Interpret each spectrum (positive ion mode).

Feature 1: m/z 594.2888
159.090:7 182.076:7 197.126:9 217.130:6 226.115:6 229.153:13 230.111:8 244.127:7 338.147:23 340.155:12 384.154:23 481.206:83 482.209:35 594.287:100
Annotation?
Tentative composition C29H41N5NaO7+. It comes off at 5.9 min.
Peak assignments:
159.090 = C10H11N2+
182.076 = C4H12N3O5+
217.130 = C11H18N2NaO+
226.115 = C8H17N3NaO3+
229.153 = C11H21N2O3+
594.287 = precursor

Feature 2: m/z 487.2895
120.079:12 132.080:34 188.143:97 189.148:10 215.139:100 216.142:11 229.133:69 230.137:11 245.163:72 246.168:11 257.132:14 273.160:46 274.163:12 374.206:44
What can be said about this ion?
C26H39N4O5+; most likely C26H38N4O5 as [M+H]+. No structure assigned. This scan alone may not settle the call. It comes off at 6.0 min.
Peak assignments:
120.079 = C8H10N+
132.080 = C9H10N+
188.143 = C13H18N+
229.133 = C14H17N2O+
245.163 = C15H21N2O+
257.132 = C20H17+
374.206 = C20H28N3O4+

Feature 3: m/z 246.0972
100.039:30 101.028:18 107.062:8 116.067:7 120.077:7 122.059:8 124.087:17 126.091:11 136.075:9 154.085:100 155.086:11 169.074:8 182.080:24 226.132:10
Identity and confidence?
Tentative composition C10H16NO6+. It comes off at 6.0 min.
Peak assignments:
100.039 = C4H6NO2+
122.059 = C7H8NO+
126.091 = C7H12NO+
136.075 = C8H10NO+
154.085 = C8H12NO2+
182.080 = C9H12NO3+

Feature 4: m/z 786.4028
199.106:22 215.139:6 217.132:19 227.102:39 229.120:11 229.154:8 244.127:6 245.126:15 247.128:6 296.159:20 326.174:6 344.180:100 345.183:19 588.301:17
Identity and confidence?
C38H56N7O11+; most likely C38H55N7O11 as [M+H]+. No structure assigned. It comes off at 6.0 min.
Peak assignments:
199.106 = C9H15N2O3+
215.139 = C10H19N2O3+
217.132 = C13H17N2O+
229.120 = C13H15N3O+•
229.154 = C11H21N2O3+
244.127 = C10H18N3O4+
245.126 = C12H15N5O+•
326.174 = C20H24NO3+
588.301 = C29H42N5O8+

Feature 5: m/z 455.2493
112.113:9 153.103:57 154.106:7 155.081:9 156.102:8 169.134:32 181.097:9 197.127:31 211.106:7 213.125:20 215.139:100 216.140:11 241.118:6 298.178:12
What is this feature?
By mass alone: 156.102 C8H14NO2+, 155.081 C7H11N2O2+. It comes off at 6.0 min.

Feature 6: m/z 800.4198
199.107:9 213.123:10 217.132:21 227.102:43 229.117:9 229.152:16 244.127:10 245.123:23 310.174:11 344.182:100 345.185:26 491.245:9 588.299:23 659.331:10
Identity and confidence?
C39H58N7O11+; most likely C39H57N7O11 as [M+H]+. No structure assigned. It comes off at 6.0 min.
Peak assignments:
199.107 = C9H15N2O3+
217.132 = C13H17N2O+
227.102 = C10H15N2O4+
229.117 = C10H17N2O4+
244.127 = C10H18N3O4+
245.123 = C9H17N4O4+
310.174 = C15H24N3O4+
588.299 = C29H42N5O8+

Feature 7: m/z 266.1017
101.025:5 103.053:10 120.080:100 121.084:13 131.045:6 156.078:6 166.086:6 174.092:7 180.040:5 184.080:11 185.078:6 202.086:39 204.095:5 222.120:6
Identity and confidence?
C13H16NO5+; most likely C13H15NO5 as [M+H]+. No structure assigned. This scan alone may not settle the call. It comes off at 6.0 min.
Peak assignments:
103.053 = C8H7+
120.080 = C8H10N+
166.086 = C9H12NO2+
202.086 = C12H12NO2+
Candidates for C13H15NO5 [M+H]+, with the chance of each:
N-succinyl-phenylalanine, O=C(O)CCC(=O)NC(Cc1ccccc1)C(=O)O: 34%
CC(C(=O)O)C(=O)NC(Cc1ccccc1)C(=O)O: 4%
something else: 62%

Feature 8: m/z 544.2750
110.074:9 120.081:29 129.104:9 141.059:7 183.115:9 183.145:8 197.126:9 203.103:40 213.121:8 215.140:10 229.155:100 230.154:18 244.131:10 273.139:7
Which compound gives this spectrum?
C27H38N5O7+; most likely C27H37N5O7 as [M+H]+. No structure assigned. This scan alone may not settle the call. It comes off at 6.1 min.
Peak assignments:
120.081 = C8H10N+
229.155 = C14H19N3+•
244.131 = C15H18NO2+
273.139 = C7H21N4O7+

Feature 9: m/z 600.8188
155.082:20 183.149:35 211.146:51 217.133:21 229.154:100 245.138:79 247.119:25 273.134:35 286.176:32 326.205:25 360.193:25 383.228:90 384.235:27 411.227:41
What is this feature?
Unassigned. It comes off at 6.1 min.

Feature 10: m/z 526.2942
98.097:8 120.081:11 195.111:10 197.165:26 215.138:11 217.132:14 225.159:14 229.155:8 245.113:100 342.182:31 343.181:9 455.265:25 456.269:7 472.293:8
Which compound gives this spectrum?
By mass alone: 98.097 C6H12N+. It comes off at 6.1 min.

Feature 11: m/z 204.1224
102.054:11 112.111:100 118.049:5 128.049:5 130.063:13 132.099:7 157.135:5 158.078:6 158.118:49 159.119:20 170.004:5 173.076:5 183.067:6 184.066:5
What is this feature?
The ion is C9H18NO4+. This scan alone may not settle the call. It comes off at 6.1 min.
Peak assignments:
102.054 = C4H8NO2+
112.111 = C7H14N+
118.049 = C4H8NO3+

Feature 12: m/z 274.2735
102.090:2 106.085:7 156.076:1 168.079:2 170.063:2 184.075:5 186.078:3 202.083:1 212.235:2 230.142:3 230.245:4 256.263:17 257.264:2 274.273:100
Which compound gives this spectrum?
The ion is C16H36NO2+. This scan alone may not settle the call. It comes off at 6.1 min.

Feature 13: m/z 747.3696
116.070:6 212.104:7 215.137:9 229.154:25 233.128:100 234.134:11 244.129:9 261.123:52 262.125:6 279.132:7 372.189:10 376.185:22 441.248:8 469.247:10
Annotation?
C39H51N6O9+; most likely C39H50N6O9 as [M+H]+. No structure assigned. It comes off at 6.1 min.

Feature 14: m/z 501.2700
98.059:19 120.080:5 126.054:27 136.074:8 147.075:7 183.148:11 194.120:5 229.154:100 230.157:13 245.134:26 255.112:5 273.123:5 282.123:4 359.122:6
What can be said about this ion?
Tentative composition C26H37N4O6+. It comes off at 6.2 min.
Peak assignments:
98.059 = C5H8NO+
120.080 = C8H10N+
126.054 = C6H8NO2+
136.074 = C8H10NO+
147.075 = C5H11N2O3+
183.148 = C10H19N2O+
229.154 = C11H21N2O3+
255.112 = C15H15N2O2+
273.123 = C15H17N2O3+
282.123 = C16H16N3O2+
359.122 = C18H19N2O6+
Candidates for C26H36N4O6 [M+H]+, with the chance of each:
CCC(C)C(NC(=O)C1CCCN1C(=O)C(Cc1ccccc1)NC(=O)C1CCCN1C=O)C(=O)O (in silico): 11%
something else: 89%

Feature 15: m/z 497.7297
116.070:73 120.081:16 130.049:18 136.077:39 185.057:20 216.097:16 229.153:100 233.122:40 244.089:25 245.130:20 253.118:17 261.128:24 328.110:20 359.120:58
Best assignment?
By mass alone: 130.049 C5H8NO3+, 116.070 C5H10NO2+. It comes off at 6.2 min.

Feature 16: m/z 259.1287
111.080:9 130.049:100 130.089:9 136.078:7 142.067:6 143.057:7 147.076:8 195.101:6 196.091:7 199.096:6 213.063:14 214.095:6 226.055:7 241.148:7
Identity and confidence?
C11H19N2O5+; most likely C11H18N2O5 as [M+H]+. No structure assigned. It comes off at 6.3 min.
Peak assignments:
111.080 = C7H11O+
130.049 = C5H8NO3+
147.076 = C5H11N2O3+
199.096 = C10H15O4+

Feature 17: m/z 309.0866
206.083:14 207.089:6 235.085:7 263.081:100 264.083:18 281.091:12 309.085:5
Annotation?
Likely Flazin, O=C(O)c1cc2c([nH]c3ccccc32)c(-c2ccc(CO)o2)n1 (C17H12N2O4, [M+H]+). It comes off at 6.3 min.
Peak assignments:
206.083 = C14H10N2+•
235.085 = C15H11N2O+
263.081 = C16H11N2O2+
281.091 = C16H13N2O3+
309.085 = precursor
Candidates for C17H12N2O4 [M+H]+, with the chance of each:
Flazin, O=C(O)c1cc2c([nH]c3ccccc32)c(-c2ccc(CO)o2)n1: 81%
something else: 19%

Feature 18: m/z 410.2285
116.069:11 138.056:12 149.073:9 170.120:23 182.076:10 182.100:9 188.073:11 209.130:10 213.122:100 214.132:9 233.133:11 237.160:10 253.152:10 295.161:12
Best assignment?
C20H32N3O6+; most likely C20H31N3O6 as [M+H]+. No structure assigned. It comes off at 6.3 min.
Peak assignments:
182.076 = C4H12N3O5+
182.100 = C6H16NO5+
213.122 = C10H17N2O3+
Candidates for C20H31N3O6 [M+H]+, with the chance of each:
CC(C)(C)OC(=O)N1CCCC1C(=O)N1CCCC1C(=O)N1CCCC1C(=O)O: 47%
COC(=O)CN1CCC2(CCCN2C(=O)C2CCCN2C(=O)OC(C)(C)C)C1=O: 3%
something else: 50%

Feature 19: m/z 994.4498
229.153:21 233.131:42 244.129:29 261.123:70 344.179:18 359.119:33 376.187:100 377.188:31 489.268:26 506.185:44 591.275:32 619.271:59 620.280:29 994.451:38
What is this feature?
Tentative composition C47H64N9O15+. It comes off at 6.3 min.
Peak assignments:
229.153 = C11H21N2O3+
233.131 = C18H17+
244.129 = C11H14N7+
344.179 = C15H26N3O6+
994.451 = precursor

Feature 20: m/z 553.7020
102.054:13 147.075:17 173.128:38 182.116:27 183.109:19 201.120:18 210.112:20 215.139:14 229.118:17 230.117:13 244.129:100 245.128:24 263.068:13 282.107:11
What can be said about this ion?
By mass alone: 147.075 C5H11N2O3+. It comes off at 6.4 min.

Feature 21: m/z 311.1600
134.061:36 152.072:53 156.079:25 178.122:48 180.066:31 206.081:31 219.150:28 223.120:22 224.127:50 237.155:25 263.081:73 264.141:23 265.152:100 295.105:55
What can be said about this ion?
Neutral losses: CH2O2 to 265.152. It comes off at 6.4 min.

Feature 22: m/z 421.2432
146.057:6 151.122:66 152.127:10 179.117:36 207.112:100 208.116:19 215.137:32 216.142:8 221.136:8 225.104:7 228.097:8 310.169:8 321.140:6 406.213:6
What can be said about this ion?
C21H33N4O5+; most likely C21H32N4O5 as [M+H]+. No structure assigned. Class: Carboxylic acids and derivatives. It comes off at 6.4 min.
Peak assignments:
151.122 = C9H15N2+
179.117 = C10H15N2O+
207.112 = C11H15N2O2+
228.097 = C9H14N3O4+

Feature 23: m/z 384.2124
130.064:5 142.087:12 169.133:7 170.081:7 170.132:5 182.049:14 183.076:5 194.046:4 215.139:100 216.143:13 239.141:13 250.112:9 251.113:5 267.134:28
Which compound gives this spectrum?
Tentative composition C18H30N3O6+. This scan alone may not settle the call. It comes off at 6.4 min.

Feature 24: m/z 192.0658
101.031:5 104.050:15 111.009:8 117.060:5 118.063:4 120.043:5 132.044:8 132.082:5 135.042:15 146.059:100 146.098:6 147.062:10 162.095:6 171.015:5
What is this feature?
C10H10NO3+; most likely C10H9NO3 as [M+H]+. No structure assigned. This scan alone may not settle the call. It comes off at 6.5 min.
Peak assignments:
104.050 = C7H6N+
120.043 = C7H6NO+
132.044 = C8H6NO+
135.042 = C8H7O2+
146.059 = C9H8NO+
Candidates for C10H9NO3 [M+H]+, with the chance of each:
(2-oxo-2,3-dihydro-1H-indol-3-yl)acetic acid, O=C(O)CC1C(O)=Nc2ccccc21: 31%
something else: 69%

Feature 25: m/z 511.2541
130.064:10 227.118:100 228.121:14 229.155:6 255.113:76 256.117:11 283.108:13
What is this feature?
C27H35N4O6+; most likely C27H34N4O6 as [M+H]+. No structure assigned. It comes off at 6.5 min.

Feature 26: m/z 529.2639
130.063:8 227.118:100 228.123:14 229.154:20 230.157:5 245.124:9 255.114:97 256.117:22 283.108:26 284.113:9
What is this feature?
Tentative composition C27H37N4O7+. This ion alone may not settle the call. It comes off at 6.5 min.
Peak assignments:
227.118 = C14H15N2O+
229.154 = C11H21N2O3+
283.108 = C19H13N3+•

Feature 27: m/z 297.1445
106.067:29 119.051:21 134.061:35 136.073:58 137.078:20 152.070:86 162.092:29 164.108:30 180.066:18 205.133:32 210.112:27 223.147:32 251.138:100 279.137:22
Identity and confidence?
Neutral losses: CH2O2 to 251.138. By mass alone: 152.070 C8H10NO2+. It comes off at 6.5 min.

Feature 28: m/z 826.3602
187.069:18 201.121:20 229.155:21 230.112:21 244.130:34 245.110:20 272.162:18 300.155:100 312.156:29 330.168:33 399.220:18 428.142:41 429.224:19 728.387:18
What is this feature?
Not annotated. It comes off at 6.5 min.

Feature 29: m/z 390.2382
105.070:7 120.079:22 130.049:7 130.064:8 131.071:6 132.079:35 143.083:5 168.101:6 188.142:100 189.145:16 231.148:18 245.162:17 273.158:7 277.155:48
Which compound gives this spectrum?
Tentative composition C21H32N3O4+. It comes off at 6.6 min.
Peak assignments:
105.070 = C8H9+
130.049 = C5H8NO3+
130.064 = C9H8N+
132.079 = C9H10N+
168.101 = C9H14NO2+
188.142 = C13H18N+
231.148 = C14H19N2O+
273.158 = C16H21N2O2+
277.155 = C18H19N3+•

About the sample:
Organism: Cutibacterium acnes
MS platform: maXis
Study design: Cutibacterium acnes and Staphylococcus aureus skin bacteria were grown alone and together in BHI medium under anaerobic conditions for several days. Culture supernatants were profiled by LC-MS/MS to find metabolites changed by coculture, alongside medium and analysis blanks.
Preparation in this study: Supernatant freeze-dried, extracted with methanol-water (4:1); UPLC C18 Kinetex 1.7 um 50x2.1 mm, maXis Q-TOF, ESI positive.
Time: day 9
Medium: BHI broth, anaerobic
Material: culture supernatant
Strain: KPA171202
Extract: methanol-water (4:1)
Treatment: monoculture
Project: C.acnes and S.aureus BHI coculture
